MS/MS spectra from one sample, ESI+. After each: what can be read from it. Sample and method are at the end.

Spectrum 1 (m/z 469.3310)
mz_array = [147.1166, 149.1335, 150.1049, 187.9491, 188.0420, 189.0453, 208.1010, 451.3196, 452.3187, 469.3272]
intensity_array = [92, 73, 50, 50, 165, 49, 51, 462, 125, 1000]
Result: Precursor loses H2O to 451.3196. Low-mass fragments fit 149.1335 C11H17+, 147.1166 C11H15+. Formula candidates: C22H49N2O6S+ 0.42. tR 665 s.

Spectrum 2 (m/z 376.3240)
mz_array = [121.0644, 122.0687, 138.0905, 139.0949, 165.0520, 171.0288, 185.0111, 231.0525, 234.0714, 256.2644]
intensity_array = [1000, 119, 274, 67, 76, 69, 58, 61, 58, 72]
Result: Best ion formula, uncertain: C24H42NO2+. A better scan would help confirm this. Confidence 0.64. tR 665 s.
Peak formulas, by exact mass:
m/z 121.0644 C8H9O+
m/z 256.2644 C16H34NO+

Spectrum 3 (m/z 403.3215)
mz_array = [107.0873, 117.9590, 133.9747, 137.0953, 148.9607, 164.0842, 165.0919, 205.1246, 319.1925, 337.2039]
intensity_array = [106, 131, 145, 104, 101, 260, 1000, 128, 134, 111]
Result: Best ion formula, uncertain: C26H43O3+. Confidence 0.80. tR 669 s.
Peak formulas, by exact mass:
m/z 164.0842 C10H12O2+•
m/z 165.0919 C10H13O2+

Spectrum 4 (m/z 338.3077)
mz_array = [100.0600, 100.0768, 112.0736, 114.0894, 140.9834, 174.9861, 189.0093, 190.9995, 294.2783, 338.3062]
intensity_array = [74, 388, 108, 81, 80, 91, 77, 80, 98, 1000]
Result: Low-mass fragments fit 100.0768 C5H10NO+. Formula candidates: C21H40NO2+ 0.20. tR 674 s.

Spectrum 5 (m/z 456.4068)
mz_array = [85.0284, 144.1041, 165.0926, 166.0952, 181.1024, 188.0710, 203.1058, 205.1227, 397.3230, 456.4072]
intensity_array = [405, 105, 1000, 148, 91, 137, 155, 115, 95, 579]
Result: Best ion formula, uncertain: C27H54NO4+. A better scan would help confirm this. tR 687 s.

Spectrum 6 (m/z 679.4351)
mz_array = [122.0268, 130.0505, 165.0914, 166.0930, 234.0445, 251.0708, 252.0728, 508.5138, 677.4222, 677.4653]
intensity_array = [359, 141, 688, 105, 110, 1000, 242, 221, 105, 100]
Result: Low-mass fragments fit 130.0505 C5H8NO3+. tR 701 s.

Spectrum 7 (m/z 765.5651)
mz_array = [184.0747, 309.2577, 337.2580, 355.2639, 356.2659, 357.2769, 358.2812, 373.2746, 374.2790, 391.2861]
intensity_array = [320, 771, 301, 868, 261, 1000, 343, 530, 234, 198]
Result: No annotation. tR 707 s.

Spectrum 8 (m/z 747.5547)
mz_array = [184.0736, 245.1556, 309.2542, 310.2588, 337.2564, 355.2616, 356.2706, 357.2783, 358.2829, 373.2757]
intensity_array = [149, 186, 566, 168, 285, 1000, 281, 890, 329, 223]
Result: Best ion formula, uncertain: C48H75O6+. Another ion of the same compound would help confirm this. tR 709 s.

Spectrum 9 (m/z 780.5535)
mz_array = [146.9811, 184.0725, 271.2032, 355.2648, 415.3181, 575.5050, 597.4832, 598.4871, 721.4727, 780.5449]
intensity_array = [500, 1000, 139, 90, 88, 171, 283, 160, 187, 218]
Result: Best ion formula, uncertain: C42H80NNaO8P+. Class: Glycerophospholipids. Confidence 0.62. tR 726 s.
Peak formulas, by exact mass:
m/z 146.9811 C2H5NaO4P+
m/z 271.2032 C17H28NaO+
m/z 355.2648 C24H35O2+
m/z 415.3181 C25H44NaO3+
m/z 780.5449 C42H80NNaO8P+ precursor

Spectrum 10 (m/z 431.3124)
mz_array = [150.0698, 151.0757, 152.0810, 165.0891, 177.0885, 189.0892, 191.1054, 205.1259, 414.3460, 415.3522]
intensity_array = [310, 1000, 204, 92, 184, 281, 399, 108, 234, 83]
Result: Unknown. tR 743 s.

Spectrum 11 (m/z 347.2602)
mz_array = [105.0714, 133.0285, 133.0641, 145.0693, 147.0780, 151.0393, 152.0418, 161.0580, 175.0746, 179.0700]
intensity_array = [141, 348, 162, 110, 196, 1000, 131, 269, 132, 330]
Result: [M+H]+ of C22H34O3; a weak lead is Ginkgolic acid, CCCCCCC=CCCCCCCCc1cccc(O)c1C(=O)O or something close to it. Class: Benzene and substituted derivatives. Confidence 0.60. tR 752 s.
Possible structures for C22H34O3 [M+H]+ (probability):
60% Ginkgolic acid, CCCCCCC=CCCCCCCCc1cccc(O)c1C(=O)O
40% none of these
Peak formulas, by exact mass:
m/z 133.0285 C8H5O2+
m/z 133.0641 C9H9O+
m/z 151.0393 C8H7O3+
m/z 175.0746 C11H11O2+
m/z 179.0700 C10H11O3+

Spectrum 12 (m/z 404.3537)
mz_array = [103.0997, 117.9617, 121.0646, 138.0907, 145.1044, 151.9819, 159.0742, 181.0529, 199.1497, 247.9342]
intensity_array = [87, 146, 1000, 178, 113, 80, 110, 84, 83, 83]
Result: Ion C26H46NO2+, likely [M+H]+ of C26H45NO2; structure open. Confidence 0.88. tR 754 s.
Possible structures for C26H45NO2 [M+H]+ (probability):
6% N-[(4-methoxyphenyl)methyl]octadecanamide, CCCCCCCCCCCCCCCCCC(=O)NCc1ccc(OC)cc1
6% C18 0 N-Acyl Tyramine, CCCCCCCCCCCCCCCCCC(=O)NCCc1ccc(O)cc1 (in silico)
4% CCCCCCCCCCCCCCCCCC(=O)NCCc1cccc(O)c1 (in silico)
84% none of these
Peak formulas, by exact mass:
m/z 121.0646 C8H9O+
m/z 138.0907 C8H12NO+

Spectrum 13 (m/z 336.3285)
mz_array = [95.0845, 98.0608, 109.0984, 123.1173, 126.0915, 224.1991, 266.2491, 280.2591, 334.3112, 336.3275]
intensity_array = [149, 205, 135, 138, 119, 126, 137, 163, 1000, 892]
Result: Low-mass fragments fit 123.1173 C9H15+, 98.0608 C5H8NO+. Formula candidates: C22H42NO+ 0.40. tR 762 s.

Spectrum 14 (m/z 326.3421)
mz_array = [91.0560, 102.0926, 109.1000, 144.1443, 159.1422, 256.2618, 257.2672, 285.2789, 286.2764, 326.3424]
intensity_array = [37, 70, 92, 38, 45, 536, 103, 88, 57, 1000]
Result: The ion is C21H44NO+. tR 790 s.

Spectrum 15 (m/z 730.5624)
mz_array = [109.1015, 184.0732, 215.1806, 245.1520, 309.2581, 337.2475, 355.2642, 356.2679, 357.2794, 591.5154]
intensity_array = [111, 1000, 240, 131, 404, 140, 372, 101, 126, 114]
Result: Low-mass fragments fit 109.1015 C8H13+. tR 797 s.

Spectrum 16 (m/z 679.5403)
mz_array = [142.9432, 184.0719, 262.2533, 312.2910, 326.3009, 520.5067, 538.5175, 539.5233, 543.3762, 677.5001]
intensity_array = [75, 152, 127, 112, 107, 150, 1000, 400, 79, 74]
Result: Best ion formula, uncertain: C36H76N2O7P+. Confidence 0.87. tR 803 s.
Peak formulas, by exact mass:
m/z 262.2533 C18H32N+
m/z 312.2910 C19H38NO2+
m/z 520.5067 C34H66NO2+
m/z 538.5175 C34H68NO3+

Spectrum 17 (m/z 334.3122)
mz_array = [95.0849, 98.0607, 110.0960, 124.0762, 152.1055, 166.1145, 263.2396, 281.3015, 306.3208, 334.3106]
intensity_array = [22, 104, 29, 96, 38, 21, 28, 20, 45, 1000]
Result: Best ion formula, uncertain: C22H40NO+. tR 806 s.

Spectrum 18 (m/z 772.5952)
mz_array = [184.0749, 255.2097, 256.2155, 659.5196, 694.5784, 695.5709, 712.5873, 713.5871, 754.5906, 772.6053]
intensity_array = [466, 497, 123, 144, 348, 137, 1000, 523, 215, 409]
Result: Unassigned. tR 813 s.

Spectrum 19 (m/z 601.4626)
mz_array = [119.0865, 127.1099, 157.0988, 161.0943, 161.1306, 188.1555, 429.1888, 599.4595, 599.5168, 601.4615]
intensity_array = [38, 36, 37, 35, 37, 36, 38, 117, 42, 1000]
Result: Low-mass fragments fit 119.0865 C9H11+. tR 839 s.

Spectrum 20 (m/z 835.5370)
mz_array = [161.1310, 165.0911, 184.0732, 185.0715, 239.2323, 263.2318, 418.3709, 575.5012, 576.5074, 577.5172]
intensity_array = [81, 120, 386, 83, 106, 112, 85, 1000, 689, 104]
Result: Unknown. tR 849 s.

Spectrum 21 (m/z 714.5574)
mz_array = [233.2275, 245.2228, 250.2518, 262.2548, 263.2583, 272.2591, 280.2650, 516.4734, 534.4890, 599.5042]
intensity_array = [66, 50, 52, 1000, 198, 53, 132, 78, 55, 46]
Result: Ion C40H76NO9+, likely [M+H]+ of C40H75NO9; structure open. Class: Sphingolipids. Confidence 0.96. tR 855 s.
Peak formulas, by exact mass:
m/z 233.2275 C17H29+
m/z 250.2518 C17H32N+
m/z 262.2548 C18H32N+
m/z 272.2591 C16H34NO2+
m/z 280.2650 C18H34NO+
m/z 534.4890 C34H64NO3+
m/z 599.5042 C39H67O4+

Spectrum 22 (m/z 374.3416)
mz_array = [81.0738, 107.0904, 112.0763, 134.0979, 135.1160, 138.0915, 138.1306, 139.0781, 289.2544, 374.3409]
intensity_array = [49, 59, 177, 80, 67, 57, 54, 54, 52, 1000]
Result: Low-mass fragments fit 112.0763 C6H10NO+. tR 857 s.

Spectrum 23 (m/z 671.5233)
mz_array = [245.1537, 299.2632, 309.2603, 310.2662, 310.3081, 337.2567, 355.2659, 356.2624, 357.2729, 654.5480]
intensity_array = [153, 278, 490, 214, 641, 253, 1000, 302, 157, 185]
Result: Best ion formula, uncertain: C42H71O6+. A better scan would help confirm this. tR 883 s.

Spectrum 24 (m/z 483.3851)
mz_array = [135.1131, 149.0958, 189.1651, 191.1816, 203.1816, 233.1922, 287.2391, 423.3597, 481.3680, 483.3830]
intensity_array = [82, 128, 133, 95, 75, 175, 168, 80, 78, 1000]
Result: The ion is C32H51O3+. tR 885 s.

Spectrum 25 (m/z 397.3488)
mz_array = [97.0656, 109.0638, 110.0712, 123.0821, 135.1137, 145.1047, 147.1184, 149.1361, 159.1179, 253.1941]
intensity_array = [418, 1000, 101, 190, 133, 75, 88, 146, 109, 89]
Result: Best ion formula, uncertain: C28H45O+. A better scan would help confirm this. tR 925 s.

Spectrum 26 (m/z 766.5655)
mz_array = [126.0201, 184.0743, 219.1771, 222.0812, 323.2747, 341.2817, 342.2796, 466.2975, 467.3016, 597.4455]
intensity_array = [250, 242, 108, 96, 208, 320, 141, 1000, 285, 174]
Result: Best ion formula, uncertain: C44H80NO7S+. Confidence 0.60. tR 930 s.
Possible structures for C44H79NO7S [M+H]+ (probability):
16% CCCCCCCCCCCCCCCCCC(=O)OC1CCC2(C)C(CCC3C2CC(O)C2(C)C(C(C)CCC(=O)NCCS(=O)(=O)O)CCC32)C1
84% none of these
Peak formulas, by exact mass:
m/z 184.0743 C9H12O4+•
m/z 219.1771 C12H27OS+
m/z 323.2747 C24H35+
m/z 342.2796 C23H36NO+
m/z 466.2975 C26H44NO4S+
m/z 597.4455 C34H63NO5S+•

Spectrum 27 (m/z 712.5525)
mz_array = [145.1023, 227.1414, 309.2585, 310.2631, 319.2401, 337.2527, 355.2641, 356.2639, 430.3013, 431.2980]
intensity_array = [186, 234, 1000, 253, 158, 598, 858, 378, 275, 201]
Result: Ion C44H74NO6+, likely [M+H]+ of C44H73NO6; structure open. Class: Steroids and steroid derivatives. Confidence 0.89. tR 949 s.
Possible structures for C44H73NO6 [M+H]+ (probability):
16% CCCCCCCCC=CCCCCCCCC(=O)OC1CCC2(C)C(CCC3C2CC(=O)C2(C)C(C(C)CCC(=O)NCC(=O)O)CCC32)C1 (in silico)
84% none of these
Peak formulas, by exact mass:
m/z 145.1023 C11H13+
m/z 309.2585 C23H33+
m/z 337.2527 C24H33O+
m/z 355.2641 C24H35O2+

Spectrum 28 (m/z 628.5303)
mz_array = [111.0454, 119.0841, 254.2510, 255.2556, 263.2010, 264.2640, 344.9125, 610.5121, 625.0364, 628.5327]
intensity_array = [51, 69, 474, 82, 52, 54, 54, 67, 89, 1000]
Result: Best ion formula, uncertain: C40H70NO4+. A better scan would help confirm this. tR 978 s.

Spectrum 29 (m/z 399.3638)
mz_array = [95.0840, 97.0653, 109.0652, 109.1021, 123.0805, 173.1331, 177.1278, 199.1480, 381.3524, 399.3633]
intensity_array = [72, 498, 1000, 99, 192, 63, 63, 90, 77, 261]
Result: [M+H]+ of C28H46O; best candidate, uncertain: campest-4-en-3-one, CC(C)C(C)CCC(C)C1CCC2C3CCC4=CC(=O)CCC4(C)C3CCC12C. Class: Steroids and steroid derivatives. Confidence 0.67. tR 986 s.
Possible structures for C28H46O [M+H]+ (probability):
67% campest-4-en-3-one, CC(C)C(C)CCC(C)C1CCC2C3CCC4=CC(=O)CCC4(C)C3CCC12C
3% CCC(C)CCCC(C)C1CCC2C3CCC4=CC(=O)CCC4(C)C3CCC12C
30% none of these
Peak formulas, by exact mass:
m/z 97.0653 C6H9O+
m/z 109.0652 C7H9O+
m/z 109.1021 C8H13+
m/z 123.0805 C8H11O+
m/z 173.1331 C13H17+
m/z 177.1278 C12H17O+
m/z 199.1480 C15H19+
m/z 381.3524 C28H45+ (H2O lost)
m/z 399.3633 C28H47O+ precursor

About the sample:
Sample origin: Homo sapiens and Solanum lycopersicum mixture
Acquired on: maXis
Serum percent: 0
Extract: 70/30 methanol/water, SPE Oasis HLB
Material: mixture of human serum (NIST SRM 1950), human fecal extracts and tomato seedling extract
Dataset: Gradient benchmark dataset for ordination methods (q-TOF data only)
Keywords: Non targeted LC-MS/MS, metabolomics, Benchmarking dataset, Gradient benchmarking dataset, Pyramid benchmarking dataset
